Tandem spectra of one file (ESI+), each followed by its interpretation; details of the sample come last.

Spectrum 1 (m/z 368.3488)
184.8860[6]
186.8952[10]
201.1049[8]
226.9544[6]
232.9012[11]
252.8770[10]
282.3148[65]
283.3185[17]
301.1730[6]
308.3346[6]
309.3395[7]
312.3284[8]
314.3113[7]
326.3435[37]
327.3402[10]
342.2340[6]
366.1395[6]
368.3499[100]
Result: Tentative composition C23H46NO2+. Confidence 0.79. It comes off at 11.1 min.
Peak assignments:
  282.3148 C19H40N+
  308.3346 C21H42N+
  312.3284 C20H42NO+
  326.3435 C21H44NO+
  368.3499 precursor

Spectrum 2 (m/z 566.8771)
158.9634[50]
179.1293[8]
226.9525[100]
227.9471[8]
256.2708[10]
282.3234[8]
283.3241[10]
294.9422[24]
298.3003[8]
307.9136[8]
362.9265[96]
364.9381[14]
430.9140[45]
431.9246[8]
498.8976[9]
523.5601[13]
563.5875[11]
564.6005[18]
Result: Reads as inorganic or metal-containing ion. A better scan would help confirm this. Confidence 0.71. It comes off at 11.7 min.

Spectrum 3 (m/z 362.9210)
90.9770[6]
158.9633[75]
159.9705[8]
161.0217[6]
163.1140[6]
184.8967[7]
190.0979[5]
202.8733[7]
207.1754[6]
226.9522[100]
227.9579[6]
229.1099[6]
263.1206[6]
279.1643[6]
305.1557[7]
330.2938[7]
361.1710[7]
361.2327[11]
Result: Reads as inorganic or metal-containing ion. Confidence 0.80. It comes off at 11.3 min.

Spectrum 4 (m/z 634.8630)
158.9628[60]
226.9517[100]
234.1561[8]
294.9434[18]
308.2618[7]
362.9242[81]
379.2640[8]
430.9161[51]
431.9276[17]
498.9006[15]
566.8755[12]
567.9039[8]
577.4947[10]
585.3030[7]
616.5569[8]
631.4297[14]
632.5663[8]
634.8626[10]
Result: Reads as inorganic or metal-containing ion. Confidence 0.80. It comes off at 12.1 min.

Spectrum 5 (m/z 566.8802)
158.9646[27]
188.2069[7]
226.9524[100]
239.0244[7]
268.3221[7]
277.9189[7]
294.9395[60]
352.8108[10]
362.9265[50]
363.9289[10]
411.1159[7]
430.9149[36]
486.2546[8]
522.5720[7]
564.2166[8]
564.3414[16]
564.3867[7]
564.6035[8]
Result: Reads as inorganic or metal-containing ion. Confidence 0.80. It comes off at 11.2 min.

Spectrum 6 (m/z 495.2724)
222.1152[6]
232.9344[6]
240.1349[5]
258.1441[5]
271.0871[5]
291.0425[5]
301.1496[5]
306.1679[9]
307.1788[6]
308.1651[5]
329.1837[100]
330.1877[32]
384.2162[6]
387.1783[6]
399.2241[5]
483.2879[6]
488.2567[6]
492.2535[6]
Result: Tentative composition C30H39O6+. A better scan would help confirm this. It comes off at 4.2 min.

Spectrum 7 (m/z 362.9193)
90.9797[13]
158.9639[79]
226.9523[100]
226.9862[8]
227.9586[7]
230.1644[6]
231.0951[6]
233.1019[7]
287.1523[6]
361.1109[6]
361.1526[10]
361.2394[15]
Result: Reads as inorganic or metal-containing ion. Confidence 0.80. It comes off at 12.4 min.

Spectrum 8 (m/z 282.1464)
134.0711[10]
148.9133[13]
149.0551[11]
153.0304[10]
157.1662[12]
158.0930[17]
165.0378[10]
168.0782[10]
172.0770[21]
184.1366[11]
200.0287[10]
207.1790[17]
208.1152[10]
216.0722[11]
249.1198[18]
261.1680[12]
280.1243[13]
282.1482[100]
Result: Tentative composition C18H20NO2+. A better scan would help confirm this. Much of the strong signal is not assigned to this ion. It comes off at 2.7 min.

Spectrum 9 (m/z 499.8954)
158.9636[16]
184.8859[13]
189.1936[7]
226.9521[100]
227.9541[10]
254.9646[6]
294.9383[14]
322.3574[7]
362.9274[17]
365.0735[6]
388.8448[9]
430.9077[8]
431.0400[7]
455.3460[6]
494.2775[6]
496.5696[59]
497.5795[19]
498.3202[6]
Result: Reads as inorganic or metal-containing ion. Confidence 0.80. It comes off at 11.4 min.

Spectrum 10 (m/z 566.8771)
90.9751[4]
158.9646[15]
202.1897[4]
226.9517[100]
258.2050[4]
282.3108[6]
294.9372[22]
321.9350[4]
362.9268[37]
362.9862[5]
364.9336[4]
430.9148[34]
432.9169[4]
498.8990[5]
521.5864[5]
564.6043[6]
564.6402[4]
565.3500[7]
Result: Reads as inorganic or metal-containing ion. Confidence 0.80. It comes off at 12.3 min.

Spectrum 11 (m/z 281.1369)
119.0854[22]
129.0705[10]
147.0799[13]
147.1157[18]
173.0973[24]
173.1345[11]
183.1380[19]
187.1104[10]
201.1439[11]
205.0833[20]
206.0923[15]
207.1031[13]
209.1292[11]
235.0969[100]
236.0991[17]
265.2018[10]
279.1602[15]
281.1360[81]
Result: Tentative composition C15H21O5+. Confidence 0.55. It comes off at 3.0 min.
Peak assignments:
  119.0854 C9H11+
  129.0705 C10H9+
  147.0799 C10H11O+
  147.1157 C11H15+
  173.0973 C12H13O+
  183.1380 C11H19O2+
  187.1104 C13H15O+
  207.1031 C12H15O3+
  235.0969 C13H15O4+
  281.1360 precursor

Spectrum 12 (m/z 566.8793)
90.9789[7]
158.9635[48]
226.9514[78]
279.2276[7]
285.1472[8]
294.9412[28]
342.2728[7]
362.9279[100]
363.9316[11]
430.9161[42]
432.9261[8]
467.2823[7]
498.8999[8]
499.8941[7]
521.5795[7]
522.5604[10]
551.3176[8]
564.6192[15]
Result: Reads as inorganic or metal-containing ion. Confidence 0.80. It comes off at 11.2 min.

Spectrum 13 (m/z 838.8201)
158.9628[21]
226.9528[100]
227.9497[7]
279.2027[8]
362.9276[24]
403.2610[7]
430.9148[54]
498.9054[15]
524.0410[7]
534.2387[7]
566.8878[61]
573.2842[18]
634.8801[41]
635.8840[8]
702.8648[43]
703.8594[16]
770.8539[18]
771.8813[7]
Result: Probably not a sample metabolite as such: salt cluster ion, C9H11N2O25Na11K+. A better scan would help confirm this. Confidence 0.59. It comes off at 12.4 min.

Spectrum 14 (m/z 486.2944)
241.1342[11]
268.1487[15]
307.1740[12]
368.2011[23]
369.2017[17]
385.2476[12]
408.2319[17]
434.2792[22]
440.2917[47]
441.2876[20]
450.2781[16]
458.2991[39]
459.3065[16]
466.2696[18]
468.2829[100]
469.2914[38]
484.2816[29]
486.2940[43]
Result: Tentative composition C27H40N3O5+. Confidence 0.53. It comes off at 3.1 min.
Peak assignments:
  241.1342 C15H17N2O+
  368.2011 C26H26NO+
  369.2017 C23H29O4+
  385.2476 C23H33N2O3+
  408.2319 C24H30N3O3+
  440.2917 C26H38N3O3+
  450.2781 C27H36N3O3+
  458.2991 C26H40N3O4+
  468.2829 C27H38N3O4+
  486.2940 precursor

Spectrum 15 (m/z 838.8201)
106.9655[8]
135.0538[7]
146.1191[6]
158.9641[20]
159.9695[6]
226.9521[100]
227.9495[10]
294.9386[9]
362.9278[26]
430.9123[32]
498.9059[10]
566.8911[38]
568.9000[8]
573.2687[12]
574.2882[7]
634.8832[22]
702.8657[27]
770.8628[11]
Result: Probably not a sample metabolite as such: salt cluster ion, C9H11N2O25Na11K+. A better scan would help confirm this. Confidence 0.60. It comes off at 12.4 min.

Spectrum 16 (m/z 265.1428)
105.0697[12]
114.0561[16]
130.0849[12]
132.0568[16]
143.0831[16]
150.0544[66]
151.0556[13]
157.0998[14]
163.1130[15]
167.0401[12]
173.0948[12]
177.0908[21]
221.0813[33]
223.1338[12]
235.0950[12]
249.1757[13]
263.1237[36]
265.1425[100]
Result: Tentative composition C15H21O4+. A better scan would help confirm this. It comes off at 2.9 min.

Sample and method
Species: Cyanobacteria
MS platform: maXis
Preparation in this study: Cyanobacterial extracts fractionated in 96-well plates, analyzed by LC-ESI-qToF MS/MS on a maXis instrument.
Method: LC-ESI-qToF MS/MS, maXis
Project: Cyanobacteria
